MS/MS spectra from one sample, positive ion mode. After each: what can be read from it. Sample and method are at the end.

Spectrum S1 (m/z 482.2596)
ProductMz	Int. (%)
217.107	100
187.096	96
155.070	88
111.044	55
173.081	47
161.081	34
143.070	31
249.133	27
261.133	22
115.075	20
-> Ion C21H40NO11+, likely [M+NH4]+ of C21H36O11; structure open. (p = 0.88). Retention time: 7.2 min.
Fragment ions: 261.133 = C12H21O6+ | 249.133 = C11H21O6+ | 217.107 = C10H17O5+ | 187.096 = C9H15O4+ | 173.081 = C8H13O4+ | 161.081 = C7H13O4+ | 155.070 = C8H11O3+ | 143.070 = C7H11O3+ | 115.075 = C6H11O2+ | 111.044 = C6H7O2+

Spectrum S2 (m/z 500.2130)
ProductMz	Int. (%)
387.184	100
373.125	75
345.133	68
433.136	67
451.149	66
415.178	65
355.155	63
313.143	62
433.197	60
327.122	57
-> The ion is C23H34NO11+. This scan alone may not settle the call. Retention time: 7.2 min.

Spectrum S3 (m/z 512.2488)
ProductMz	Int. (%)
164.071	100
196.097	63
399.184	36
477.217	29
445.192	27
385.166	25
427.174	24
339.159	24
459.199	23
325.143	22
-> Tentative composition C25H38NO10+. This scan alone may not settle the call. (p = 0.74). Retention time: 7.3 min.
Fragment ions: 427.174 = C24H27O7+ (CH11NO3 lost) | 196.097 = C10H14NO3+ | 164.071 = C9H10NO2+

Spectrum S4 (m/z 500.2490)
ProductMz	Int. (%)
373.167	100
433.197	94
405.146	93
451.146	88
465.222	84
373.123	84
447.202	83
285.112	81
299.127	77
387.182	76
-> Tentative composition C24H38NO10+. This ion alone may not settle the call. Much of the strong signal is not assigned to this ion. Retention time: 7.4 min.

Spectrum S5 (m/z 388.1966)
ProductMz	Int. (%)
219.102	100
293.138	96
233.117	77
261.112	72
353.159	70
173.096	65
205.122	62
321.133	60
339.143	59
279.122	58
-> Ion C18H30NO8+, likely [M+NH4]+ of C18H26O8; structure open. (p = 0.99). Retention time: 7.5 min.
Fragment ions: 353.159 = C18H25O7+ (H2O + NH3 lost) | 339.143 = C17H23O7+ (CH7NO lost) | 321.133 = C17H21O6+ (CH9NO2 lost) | 293.138 = C16H21O5+ (C2H9NO3 lost) | 279.122 = C15H19O5+ | 261.112 = C15H17O4+ | 205.122 = C13H17O2+ | 173.096 = C12H13O+

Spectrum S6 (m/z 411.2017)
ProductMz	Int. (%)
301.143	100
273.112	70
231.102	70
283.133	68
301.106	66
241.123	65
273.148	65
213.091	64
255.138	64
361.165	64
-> Ion C21H31O8+, likely [M+H]+ of C21H30O8; structure open. (p = 0.72). Retention time: 7.6 min.
Fragment ions: 361.165 = C20H25O6+ (CH6O2 lost) | 301.143 = C18H21O4+ | 283.133 = C18H19O3+ | 273.148 = C17H21O3+ | 231.102 = C14H15O3+ | 213.091 = C14H13O2+

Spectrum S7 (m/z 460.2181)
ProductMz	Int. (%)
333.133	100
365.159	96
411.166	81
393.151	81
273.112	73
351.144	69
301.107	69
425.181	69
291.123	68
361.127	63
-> Ion C21H34NO10+, likely [M+NH4]+ of C21H30O10; structure open. (p = 0.89). Retention time: 7.6 min.
Fragment ions: 425.181 = C21H29O9+ (H2O + NH3 lost) | 411.166 = C20H27O9+ (CH7NO lost) | 365.159 = C19H25O7+ (C2H9NO3 lost) | 361.127 = C19H21O7+ (C2H13NO3 lost) | 351.144 = C18H23O7+ | 333.133 = C18H21O6+

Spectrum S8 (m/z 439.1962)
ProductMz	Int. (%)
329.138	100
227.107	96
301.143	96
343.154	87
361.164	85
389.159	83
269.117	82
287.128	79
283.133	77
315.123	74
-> Tentative composition C22H31O9+. (p = 0.90). Retention time: 7.7 min.
Fragment ions: 389.159 = C21H25O7+ (CH6O2 lost) | 361.164 = C20H25O6+ (C2H6O3 lost) | 343.154 = C20H23O5+ (C2H8O4 lost) | 329.138 = C19H21O5+ | 301.143 = C18H21O4+ | 287.128 = C17H19O4+ | 227.107 = C15H15O2+

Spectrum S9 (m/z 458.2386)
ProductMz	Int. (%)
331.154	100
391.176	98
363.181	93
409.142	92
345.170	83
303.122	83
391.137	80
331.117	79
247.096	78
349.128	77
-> Ion C22H36NO9+, likely [M+NH4]+ of C22H32O9; structure open. Retention time: 7.7 min.

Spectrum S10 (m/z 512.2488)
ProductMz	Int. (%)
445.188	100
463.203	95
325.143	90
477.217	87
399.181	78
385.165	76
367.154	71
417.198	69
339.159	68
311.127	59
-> The ion is C25H38NO10+. (p = 1.00). Retention time: 7.7 min.
Fragment ions: 417.198 = C19H31NO9+• | 399.181 = C23H27O6+ | 385.165 = C22H25O6+ | 367.154 = C22H23O5+

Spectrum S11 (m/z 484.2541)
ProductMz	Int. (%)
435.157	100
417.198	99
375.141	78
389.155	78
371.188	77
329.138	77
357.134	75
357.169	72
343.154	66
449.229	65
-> Tentative composition C24H38NO9+. Much of the strong signal is not assigned to this ion. Retention time: 7.9 min.

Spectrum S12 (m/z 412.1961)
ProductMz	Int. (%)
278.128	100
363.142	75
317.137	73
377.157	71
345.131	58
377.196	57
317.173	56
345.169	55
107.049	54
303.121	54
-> Tentative composition C20H30NO8+. This ion alone may not settle the call. Retention time: 8.0 min.

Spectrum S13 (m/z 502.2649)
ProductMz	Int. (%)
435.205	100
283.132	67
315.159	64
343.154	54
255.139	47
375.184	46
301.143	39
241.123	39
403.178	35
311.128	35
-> Tentative composition C24H40NO10+. This ion alone may not settle the call. Retention time: 8.3 min.

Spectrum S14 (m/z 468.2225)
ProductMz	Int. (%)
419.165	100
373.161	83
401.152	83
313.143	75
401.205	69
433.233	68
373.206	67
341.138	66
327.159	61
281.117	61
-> The ion is C23H34NO9+. This scan alone may not settle the call. Retention time: 8.3 min.

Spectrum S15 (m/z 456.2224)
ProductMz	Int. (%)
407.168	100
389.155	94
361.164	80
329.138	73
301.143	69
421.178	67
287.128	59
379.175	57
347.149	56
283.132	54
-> The ion is C22H34NO9+. (p = 1.00). Retention time: 8.4 min.
Fragment ions: 379.175 = C20H27O7+ (C2H7NO2 lost) | 361.164 = C20H25O6+ (C2H9NO3 lost) | 347.149 = C19H23O6+ | 329.138 = C19H21O5+

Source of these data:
Source given for the study: environmental samples
Acquired on: Q Exactive
Study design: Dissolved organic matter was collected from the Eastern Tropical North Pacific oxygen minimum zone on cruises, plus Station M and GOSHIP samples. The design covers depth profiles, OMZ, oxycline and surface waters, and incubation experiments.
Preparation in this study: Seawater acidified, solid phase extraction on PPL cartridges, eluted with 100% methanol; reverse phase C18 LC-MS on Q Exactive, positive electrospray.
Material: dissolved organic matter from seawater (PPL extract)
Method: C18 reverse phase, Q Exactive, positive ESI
Extract: solid phase extraction (PPL), methanol
Title: Lab ETNP 2017 and 2018
